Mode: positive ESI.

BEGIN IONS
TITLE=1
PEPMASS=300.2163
67.0544 428 C5H7+
69.0699 306 C5H9+
81.0697 579 C6H9+
93.0698 378 C7H9+
95.0857 270 C7H11+
117.0697 583 C9H9+
129.0696 357 C10H9+
131.0853 636 C10H11+
143.0861 391 C11H11+
157.1010 284 C12H13+
194.1177 684
195.1032 232
195.1380 999 C12H19O2+
195.1739 851 C13H23O+
END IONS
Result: Best ion formula, uncertain: C16H30NO4+. The call may need more than this one scan. Estimated probability 0.54.

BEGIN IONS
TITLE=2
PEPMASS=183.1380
55.0545 123 C4H7+
67.0543 158 C5H7+
69.0699 153 C5H9+
71.0492 382 C4H7O+
81.0698 316 C6H9+
83.0854 136 C6H11+
85.1012 245 C6H13+
95.0855 496 C7H11+
105.0336 130
109.1012 207 C8H13+
113.0960 243 C7H13O+
113.9635 132
155.1429 999 C10H19O+
155.9746 185
END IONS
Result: Tentatively 4-heptanoyl butyric acid, CCCCCCC(=O)CCCC(=O)O or a related isomer (C11H20O3, [M+H-H2O]+). Estimated probability 0.50.
Chance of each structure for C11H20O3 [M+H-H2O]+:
4-heptanoyl butyric acid, CCCCCCC(=O)CCCC(=O)O (0.41)
something else (0.59)

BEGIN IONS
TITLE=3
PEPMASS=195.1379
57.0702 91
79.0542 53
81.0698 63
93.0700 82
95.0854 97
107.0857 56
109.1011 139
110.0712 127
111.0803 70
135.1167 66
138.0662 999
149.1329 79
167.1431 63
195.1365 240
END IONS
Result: Composition C12H19O2+; not identified further.
